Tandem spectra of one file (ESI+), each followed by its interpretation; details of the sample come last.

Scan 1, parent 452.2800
311.262:1000 "C19H35O3+"
452.279:952 "C21H43NO7P+ precursor"
312.268:129
280.264:104 "C18H34NO+"
247.009:99
449.258:94
282.275:91
434.265:91 "C21H41NO6P+ (H2O lost)"
104.106:89 "C5H14NO+"
338.662:89
349.221:81
319.655:76
280.321:73
339.673:73
Interpretation: Best ion formula, uncertain: C21H43NO7P+. Likely class: Glycerophospholipids. RT = 6.9 min

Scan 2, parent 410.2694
410.269:1000 "C19H41NO6P+ precursor"
238.255:461 "C16H32N+"
339.220:171
256.264:157 "C16H34NO+"
337.166:147
301.140:97
202.047:88 "C4H13NO6P+"
357.289:85
337.200:83
239.256:78
316.071:71
320.170:71
129.103:69
319.161:69
Interpretation: Probably LPE O-14:1, C19H40NO6P, as [M+H]+. This scan alone may not settle the call. RT = 6.9 min

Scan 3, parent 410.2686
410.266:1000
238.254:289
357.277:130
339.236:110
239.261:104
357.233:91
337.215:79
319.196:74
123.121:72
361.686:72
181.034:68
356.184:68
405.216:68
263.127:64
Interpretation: Ion formula C19H41NO6P+; adduct and structure open. This scan alone may not settle the call. RT = 6.9 min

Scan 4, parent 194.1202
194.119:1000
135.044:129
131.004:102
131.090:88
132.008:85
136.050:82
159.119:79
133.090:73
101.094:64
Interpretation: Best ion formula, uncertain: C11H16NO2+. This scan alone may not settle the call. RT = 6.9 min

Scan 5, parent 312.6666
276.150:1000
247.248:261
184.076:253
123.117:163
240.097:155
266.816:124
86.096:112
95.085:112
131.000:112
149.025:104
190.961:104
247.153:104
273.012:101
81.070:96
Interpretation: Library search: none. No formula scored well. Fragments with one fitting formula: 86.096 C5H12N+. RT = 7.0 min

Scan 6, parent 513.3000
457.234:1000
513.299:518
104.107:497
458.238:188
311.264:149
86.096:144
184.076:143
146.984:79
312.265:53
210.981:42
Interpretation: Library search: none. No formula scored well. Fragments with one fitting formula: 104.107 C5H14NO+, 86.096 C5H12N+. Often a marker: 104.107 (choline); isomers are possible. RT = 7.0 min

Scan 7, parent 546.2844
361.276:1000 "C23H37O3+"
362.279:265
203.183:109
121.104:96 "C9H13+"
184.077:67 "C12H10NO+"
117.069:60
546.285:54 "C26H45NO9P+ precursor"
361.226:48
93.067:48
129.059:46
287.232:43
Interpretation: Best ion formula, uncertain: C26H45NO9P+. Likely class: Glycerophospholipids. RT = 7.0 min

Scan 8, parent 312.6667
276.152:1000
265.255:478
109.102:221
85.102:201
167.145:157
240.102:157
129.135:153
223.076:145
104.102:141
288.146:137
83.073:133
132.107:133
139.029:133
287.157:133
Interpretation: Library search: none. No formula scored well. Fragments with one fitting formula: 85.102 C6H13+. RT = 7.0 min

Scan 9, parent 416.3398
416.338:1000 "C23H46NO5+ precursor"
85.028:117 "C4H5O2+"
119.086:62 "C9H11+"
120.088:20
339.254:18 "C20H35O4+ (C3H11NO lost)"
357.261:16
153.124:15
145.046:13
204.125:12 "C9H18NO4+"
303.294:11
326.022:10
135.116:10 "C10H15+"
307.382:9
325.950:8
Interpretation: Best ion formula, uncertain: C23H46NO5+. This scan alone may not settle the call. RT = 7.0 min

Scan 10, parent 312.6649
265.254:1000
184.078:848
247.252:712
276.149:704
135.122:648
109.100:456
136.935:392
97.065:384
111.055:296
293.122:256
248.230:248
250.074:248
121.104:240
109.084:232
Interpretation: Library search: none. No formula scored well. RT = 7.0 min

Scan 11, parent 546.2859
361.277:1000 "C23H37O3+"
184.077:201 "C12H10NO+"
362.289:182 "C19H40NO5+"
546.288:137 "C26H45NO9P+ precursor"
131.084:123
91.057:83
175.058:56
218.195:49
149.009:48 "C4H5O6+"
269.232:48
455.686:48
512.171:48
123.118:46 "C9H15+"
207.171:46
Interpretation: Tentatively the lipid LPS 20:4 (C26H44NO9P, [M+H]+). RT = 7.1 min

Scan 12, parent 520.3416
184.075:1000
520.341:394 "C26H51NO7P+ precursor"
125.002:128 "C2H6O4P+"
185.080:63
Interpretation: Ion C26H51NO7P+, likely [M+H]+ of C26H50NO7P; structure open. Likely class: Glycerophospholipids. RT = 7.1 min

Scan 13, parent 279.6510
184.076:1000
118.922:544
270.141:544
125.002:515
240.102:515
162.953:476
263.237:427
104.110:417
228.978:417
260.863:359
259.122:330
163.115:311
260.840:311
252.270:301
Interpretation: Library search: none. No formula scored well. RT = 7.1 min

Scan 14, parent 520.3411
184.075:1000
520.341:500 "C26H51NO7P+ precursor"
185.079:55
125.001:45 "C2H6O4P+"
Interpretation: Probably LPC 18:2, C26H50NO7P, as [M+H]+. RT = 7.1 min

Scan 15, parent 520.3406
184.075:1000
520.341:511 "C26H51NO7P+ precursor"
125.000:76 "C2H6O4P+"
185.079:62
86.098:46 "C5H12N+"
Interpretation: Probably LPC 18:2, C26H50NO7P, as [M+H]+. RT = 7.2 min

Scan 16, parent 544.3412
184.075:1000
544.341:497 "C28H51NO7P+ precursor"
185.080:56
125.001:50 "C2H6O4P+"
Interpretation: Tentatively the lipid LPC 20:4 (C28H50NO7P, [M+H]+). RT = 7.2 min

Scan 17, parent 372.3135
372.314:1000 "C21H42NO4+ precursor"
85.029:433 "C4H5O2+"
179.146:72 "C12H19O+"
104.107:57 "C5H14NO+"
184.071:51
237.042:48
145.107:46
325.165:46
183.985:43
213.159:40
86.032:39
113.095:39 "C7H13O+"
296.014:39
308.187:39
Interpretation: Best ion formula, uncertain: C21H42NO4+. Likely class: Fatty Acyls. RT = 7.2 min

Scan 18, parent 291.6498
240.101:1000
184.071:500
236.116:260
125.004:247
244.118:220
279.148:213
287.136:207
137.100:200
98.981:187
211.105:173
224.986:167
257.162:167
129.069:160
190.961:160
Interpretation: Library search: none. No formula scored well. RT = 7.2 min

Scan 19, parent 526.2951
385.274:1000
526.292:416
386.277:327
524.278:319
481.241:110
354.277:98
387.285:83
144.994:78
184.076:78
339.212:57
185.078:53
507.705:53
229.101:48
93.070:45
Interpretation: Best ion formula, uncertain: C27H45NO7P+. RT = 7.2 min

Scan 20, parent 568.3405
184.074:1000 "C5H15NO4P+"
568.339:615 "C30H51NO7P+ precursor"
566.321:370
387.282:120
385.277:86
361.279:84 "C23H37O3+"
507.248:64
146.985:63 "C4H4O4P+"
86.099:63
173.024:54
566.273:54
383.254:46 "C18H40O6P+"
508.251:45
552.272:42
Interpretation: Best ion formula, uncertain: C30H51NO7P+. Likely class: Glycerophospholipids. RT = 7.2 min

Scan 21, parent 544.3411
184.076:1000
544.340:741 "C28H51NO7P+ precursor"
542.324:612
483.251:332
104.107:184 "C5H14NO+"
484.253:80
86.097:59 "C5H12N+"
185.078:55
146.984:52 "C4H4O4P+"
Interpretation: Probably LPC 20:4, C28H50NO7P, as [M+H]+. RT = 7.3 min

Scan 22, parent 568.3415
568.342:1000 "C30H51NO7P+ precursor"
184.076:703
566.321:372
104.108:243 "C5H14NO+"
313.275:236 "C19H37O3+"
507.247:173
125.002:104 "C2H6O4P+"
185.078:84
387.300:38
146.985:36 "C4H4O4P+"
508.257:33
385.272:29
550.340:28
Interpretation: Probably LPC 22:6, C30H50NO7P, as [M+H]+. RT = 7.3 min

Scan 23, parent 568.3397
568.341:1000 "C30H51NO7P+ precursor"
184.075:649
566.318:326
104.107:303 "C5H14NO+"
507.249:236
313.275:177 "C19H37O3+"
146.984:83 "C4H4O4P+"
508.252:75
550.322:60
86.098:49 "C5H12N+"
526.510:48
261.043:45
565.817:42
385.273:41
Interpretation: Probably LPC 22:6, C30H50NO7P, as [M+H]+. RT = 7.3 min

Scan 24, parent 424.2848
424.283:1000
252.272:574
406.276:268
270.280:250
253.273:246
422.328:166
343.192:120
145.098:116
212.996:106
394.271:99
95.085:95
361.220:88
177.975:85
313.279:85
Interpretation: Best ion formula, uncertain: C20H43NO6P+. This scan alone may not settle the call. RT = 7.4 min

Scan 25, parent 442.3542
442.355:1000 "C25H48NO5+ precursor"
85.028:213 "C4H5O2+"
145.050:68 "C6H9O4+"
219.216:25
160.126:23
313.679:21
290.965:19
397.676:19
314.076:17
325.664:17
387.251:17
263.240:16 "C18H31O+"
151.155:15
79.054:14 "C6H7+"
Interpretation: Best ion formula, uncertain: C25H48NO5+. This scan alone may not settle the call. RT = 7.4 min

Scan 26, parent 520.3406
520.340:1000 "C26H51NO7P+ precursor"
184.075:683
518.323:572
313.276:174 "C19H37O3+"
104.108:167 "C5H14NO+"
146.983:166
459.250:137
86.096:56 "C5H12N+"
125.000:55 "C2H6O4P+"
314.280:46
502.328:42 "C26H49NO6P+ (H2O lost)"
460.251:42
258.113:29
185.077:28
Interpretation: Tentatively the lipid LPC 18:2 (C26H50NO7P, [M+H]+). RT = 7.4 min

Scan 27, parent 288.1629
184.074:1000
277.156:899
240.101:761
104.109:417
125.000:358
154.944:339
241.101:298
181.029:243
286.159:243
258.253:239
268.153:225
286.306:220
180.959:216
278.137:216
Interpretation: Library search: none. No formula scored well. Fragments with one fitting formula: 104.109 C5H14NO+. Often a marker: 104.109 (choline); isomers are possible. RT = 7.4 min

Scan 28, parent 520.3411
520.341:1000 "C26H51NO7P+ precursor"
184.075:774
518.324:704
313.277:260 "C19H37O3+"
459.250:204
146.983:197
104.107:193 "C5H14NO+"
86.097:91 "C5H12N+"
125.001:81 "C2H6O4P+"
502.330:50 "C26H49NO6P+ (H2O lost)"
185.078:50
460.253:32
Interpretation: Tentatively the lipid LPC 18:2 (C26H50NO7P, [M+H]+). RT = 7.4 min

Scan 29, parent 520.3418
520.340:1000 "C26H51NO7P+ precursor"
184.075:665
518.324:548
313.277:218 "C19H37O3+"
104.108:187 "C5H14NO+"
146.982:182
459.250:150
125.001:77 "C2H6O4P+"
86.096:62 "C5H12N+"
502.328:51 "C26H49NO6P+ (H2O lost)"
460.256:30
314.283:28
Interpretation: Tentatively the lipid LPC 18:2 (C26H50NO7P, [M+H]+). RT = 7.4 min

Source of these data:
Organism or sample type: Mus musculus
MS platform: maXis
Study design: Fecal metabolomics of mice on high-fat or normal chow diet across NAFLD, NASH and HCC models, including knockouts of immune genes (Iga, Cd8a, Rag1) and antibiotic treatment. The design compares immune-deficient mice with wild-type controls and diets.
Run details: antibiotics: none; time: 6 months; genotype: Cd8a knockout; extract: ethanol-water (9:1); material: feces; health: obese, CD8KO; strain: C57Bl/6; treatment: high-fat diet; method: reverse phase C18, ESI positive, maXis Impact HD
Project: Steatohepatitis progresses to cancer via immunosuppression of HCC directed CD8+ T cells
